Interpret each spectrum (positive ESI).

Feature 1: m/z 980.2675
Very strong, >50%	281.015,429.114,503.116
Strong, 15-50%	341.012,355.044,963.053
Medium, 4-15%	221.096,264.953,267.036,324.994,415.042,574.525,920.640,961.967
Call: Reads as siloxane background ion. This scan alone may not settle the call. Confidence 0.93. Retention time: 67.5 min.

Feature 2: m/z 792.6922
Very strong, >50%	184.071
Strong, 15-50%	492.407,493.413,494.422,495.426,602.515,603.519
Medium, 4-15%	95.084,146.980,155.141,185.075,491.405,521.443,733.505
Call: Small ions: 155.141 C10H19O+, 95.084 C7H11+. Retention time: 67.9 min.

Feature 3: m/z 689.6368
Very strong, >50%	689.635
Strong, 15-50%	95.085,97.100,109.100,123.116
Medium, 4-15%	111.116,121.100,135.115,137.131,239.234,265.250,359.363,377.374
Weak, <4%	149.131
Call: Ion formula probably C45H85O4+. Retention time: 68.0 min.
Peak assignments: m/z 95.085 C7H11+; m/z 97.100 C7H13+; m/z 109.100 C8H13+; m/z 111.116 C8H15+; m/z 121.100 C9H13+; m/z 123.116 C9H15+; m/z 135.115 C10H15+; m/z 137.131 C10H17+; m/z 149.131 C11H17+; m/z 239.234 C16H31O+; m/z 265.250 C18H33O+; m/z 359.363 C26H47+; m/z 377.374 C26H49O+; m/z 689.635 C45H85O4+ (precursor)

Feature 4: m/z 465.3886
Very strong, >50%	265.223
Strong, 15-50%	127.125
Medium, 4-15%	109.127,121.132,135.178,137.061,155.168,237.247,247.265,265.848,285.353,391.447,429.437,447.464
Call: Composition C29H53O4+; not identified further. This scan alone may not settle the call. Much of the strong signal is not assigned to this ion. Retention time: 69.0 min.

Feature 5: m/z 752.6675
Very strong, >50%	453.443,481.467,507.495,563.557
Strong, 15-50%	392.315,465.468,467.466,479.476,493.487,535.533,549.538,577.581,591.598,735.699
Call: Composition C46H90NO6+; not identified further. This scan alone may not settle the call. Retention time: 68.0 min.

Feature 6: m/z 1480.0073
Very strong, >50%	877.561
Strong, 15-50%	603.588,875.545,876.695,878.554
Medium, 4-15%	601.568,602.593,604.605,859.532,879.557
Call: Ion formula probably C81H150NaO17P2+. This scan alone may not settle the call. Much of the strong signal is not assigned to this ion. Retention time: 67.7 min.

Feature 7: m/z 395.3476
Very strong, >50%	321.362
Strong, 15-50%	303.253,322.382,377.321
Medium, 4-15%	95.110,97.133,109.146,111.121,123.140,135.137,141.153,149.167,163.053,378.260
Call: Composition C25H47O3+; not identified further. This scan alone may not settle the call. Much of the strong signal is not assigned to this ion. Retention time: 66.9 min.

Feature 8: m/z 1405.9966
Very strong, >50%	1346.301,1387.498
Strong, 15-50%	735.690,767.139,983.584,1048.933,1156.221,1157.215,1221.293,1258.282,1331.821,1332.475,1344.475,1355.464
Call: Ion formula probably C77H147O17P2+. This ion alone may not settle the call. Much of the strong signal is not assigned to this ion. Retention time: 67.4 min.

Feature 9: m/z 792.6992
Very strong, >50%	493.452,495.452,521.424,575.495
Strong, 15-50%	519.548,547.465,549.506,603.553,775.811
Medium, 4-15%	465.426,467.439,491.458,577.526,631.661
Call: Ion formula probably C49H94NO6+. Retention time: 68.8 min.

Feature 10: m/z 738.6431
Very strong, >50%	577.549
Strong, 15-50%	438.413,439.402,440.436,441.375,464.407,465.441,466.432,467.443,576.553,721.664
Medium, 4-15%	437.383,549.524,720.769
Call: Candidate ion formulas, none certain: C47H84N3O3+ (score 0.37, explains 57%). Retention time: 66.5 min.

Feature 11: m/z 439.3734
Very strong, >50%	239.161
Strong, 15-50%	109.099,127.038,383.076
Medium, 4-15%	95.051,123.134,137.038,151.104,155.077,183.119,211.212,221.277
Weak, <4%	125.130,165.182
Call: C27H51O4+; most likely C27H52O5 as [M+H-H2O]+. No structure assigned. This scan alone may not settle the call. Confidence 0.88. Retention time: 67.6 min.
Peak assignments: m/z 127.038 C6H7O3+; m/z 239.161 C14H23O3+

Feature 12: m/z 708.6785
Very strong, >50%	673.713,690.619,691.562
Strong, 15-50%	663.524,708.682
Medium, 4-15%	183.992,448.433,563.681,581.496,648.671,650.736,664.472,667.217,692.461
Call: Ion formula probably C45H90NO4+. This scan alone may not settle the call. Much of the strong signal is not assigned to this ion. Retention time: 68.3 min.

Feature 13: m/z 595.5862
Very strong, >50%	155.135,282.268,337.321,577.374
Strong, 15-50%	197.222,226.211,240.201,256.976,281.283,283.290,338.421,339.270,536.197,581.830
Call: No annotation. Retention time: 66.9 min.

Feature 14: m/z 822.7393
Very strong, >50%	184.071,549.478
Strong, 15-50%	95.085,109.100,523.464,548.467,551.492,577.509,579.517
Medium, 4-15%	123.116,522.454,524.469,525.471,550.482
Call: Small ions: 123.116 C9H15+, 109.100 C8H13+, 95.085 C7H11+. Retention time: 69.9 min.

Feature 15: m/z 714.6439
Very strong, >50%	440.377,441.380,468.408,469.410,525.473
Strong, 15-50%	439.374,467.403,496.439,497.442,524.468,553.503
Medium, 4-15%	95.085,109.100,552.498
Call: Small ions: 109.100 C8H13+, 95.085 C7H11+. Retention time: 67.4 min.

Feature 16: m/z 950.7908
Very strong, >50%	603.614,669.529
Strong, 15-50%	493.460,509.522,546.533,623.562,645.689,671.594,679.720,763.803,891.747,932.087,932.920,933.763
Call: Ion formula probably C57H108NO9+. This scan alone may not settle the call. Retention time: 69.5 min.

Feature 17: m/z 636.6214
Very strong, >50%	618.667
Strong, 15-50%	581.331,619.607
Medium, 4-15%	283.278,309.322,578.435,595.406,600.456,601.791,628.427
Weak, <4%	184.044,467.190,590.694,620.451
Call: Ion formula probably C41H82NO3+. This ion alone may not settle the call. Much of the strong signal is not assigned to this ion. Retention time: 64.9 min.

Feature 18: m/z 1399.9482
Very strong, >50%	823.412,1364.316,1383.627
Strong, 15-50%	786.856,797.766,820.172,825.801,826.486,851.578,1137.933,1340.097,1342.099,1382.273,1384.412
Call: Ion formula probably C75H142NaO17P2+. Much of the strong signal is not assigned to this ion. Retention time: 64.9 min.

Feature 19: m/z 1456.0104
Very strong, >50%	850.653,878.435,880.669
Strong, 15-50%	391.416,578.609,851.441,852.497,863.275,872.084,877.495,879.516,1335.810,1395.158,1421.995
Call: Ion formula probably C81H149O17P2+. This ion alone may not settle the call. Much of the strong signal is not assigned to this ion. Retention time: 67.0 min.

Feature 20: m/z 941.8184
Very strong, >50%	95.085,109.100,121.100,642.545
Strong, 15-50%	93.069,97.100,123.115,135.115,149.131,184.072,618.548,628.530,641.544,644.565
Call: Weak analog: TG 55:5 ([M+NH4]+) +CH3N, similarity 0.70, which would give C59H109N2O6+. Small ions: 149.131 C11H17+, 135.115 C10H15+, 123.115 C9H15+, 121.100 C9H13+, 109.100 C8H13+, 97.100 C7H13+, 95.085 C7H11+, 93.069 C7H9+. Retention time: 71.0 min.

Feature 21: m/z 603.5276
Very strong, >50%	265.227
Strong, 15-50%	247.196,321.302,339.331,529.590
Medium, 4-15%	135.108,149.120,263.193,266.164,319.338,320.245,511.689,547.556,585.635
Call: Composition C39H71O4+; not identified further. This scan alone may not settle the call. Much of the strong signal is not assigned to this ion. Retention time: 68.8 min.

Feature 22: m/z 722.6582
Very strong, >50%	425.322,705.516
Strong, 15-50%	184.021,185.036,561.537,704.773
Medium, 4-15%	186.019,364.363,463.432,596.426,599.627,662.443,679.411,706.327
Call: Composition C45H88NO5+; not identified further. This scan alone may not settle the call. Much of the strong signal is not assigned to this ion. Retention time: 68.5 min.

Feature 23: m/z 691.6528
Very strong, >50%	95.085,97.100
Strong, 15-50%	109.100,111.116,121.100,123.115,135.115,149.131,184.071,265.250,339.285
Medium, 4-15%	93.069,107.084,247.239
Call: Ion formula probably C45H87O4+. Confidence 0.56. Retention time: 68.2 min.
Peak assignments: m/z 93.069 C7H9+; m/z 95.085 C7H11+; m/z 97.100 C7H13+; m/z 107.084 C8H11+; m/z 109.100 C8H13+; m/z 111.116 C8H15+; m/z 121.100 C9H13+; m/z 123.115 C9H15+; m/z 135.115 C10H15+; m/z 149.131 C11H17+; m/z 247.239 C18H31+; m/z 265.250 C18H33O+; m/z 339.285 C21H39O3+

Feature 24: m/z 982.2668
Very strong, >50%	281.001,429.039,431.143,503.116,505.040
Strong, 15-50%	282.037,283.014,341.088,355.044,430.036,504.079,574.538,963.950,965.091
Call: Reads as siloxane background ion. This scan alone may not settle the call. Confidence 0.93. Retention time: 67.5 min.

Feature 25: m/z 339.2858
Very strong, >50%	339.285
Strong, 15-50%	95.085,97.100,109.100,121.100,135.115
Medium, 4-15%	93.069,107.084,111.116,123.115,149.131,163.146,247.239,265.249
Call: Tentatively the lipid MG 18:1 (C21H40O4, [M+H-H2O]+). Confidence 0.63. Retention time: 65.4 min.
Peak assignments: m/z 93.069 C7H9+; m/z 95.085 C7H11+; m/z 97.100 C7H13+; m/z 107.084 C8H11+; m/z 109.100 C8H13+; m/z 111.116 C8H15+; m/z 121.100 C9H13+; m/z 123.115 C9H15+; m/z 135.115 C10H15+; m/z 149.131 C11H17+; m/z 163.146 C12H19+; m/z 247.239 C18H31+ loss of C3H8O3; m/z 265.249 C18H33O+ loss of C3H6O2; m/z 339.285 C21H39O3+ (precursor)

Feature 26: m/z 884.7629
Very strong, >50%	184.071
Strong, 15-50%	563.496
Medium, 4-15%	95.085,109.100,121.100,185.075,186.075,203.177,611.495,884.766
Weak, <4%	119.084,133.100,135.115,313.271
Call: Small ions: 109.100 C8H13+, 95.085 C7H11+. Retention time: 70.0 min.

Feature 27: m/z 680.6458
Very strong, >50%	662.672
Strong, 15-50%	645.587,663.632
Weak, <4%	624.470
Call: Reads as inorganic or metal-containing ion. Confidence 0.65. Retention time: 67.3 min.

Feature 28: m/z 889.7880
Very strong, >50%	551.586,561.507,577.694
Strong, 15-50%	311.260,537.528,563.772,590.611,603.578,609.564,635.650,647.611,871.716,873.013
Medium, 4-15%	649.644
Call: Composition C55H105N2O6+; not identified further. This ion alone may not settle the call. Retention time: 70.7 min.

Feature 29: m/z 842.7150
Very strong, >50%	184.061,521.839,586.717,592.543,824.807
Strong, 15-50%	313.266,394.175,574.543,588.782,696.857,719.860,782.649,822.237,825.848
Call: Ion formula probably C53H96NO6+. Retention time: 68.7 min.

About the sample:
Organism or sample type: Homo sapiens
Mass spectrometer: LTQ Orbitrap Velos
Material: cultured lung cells, lipid extract
Time: 24 h
Method: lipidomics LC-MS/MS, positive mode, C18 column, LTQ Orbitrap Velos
Strain: Calu-3
Extract: MPLEx chloroform/methanol, organic phase (lipids)
Treatment: pandemic H1N1 influenza virus (Cal04)
Study: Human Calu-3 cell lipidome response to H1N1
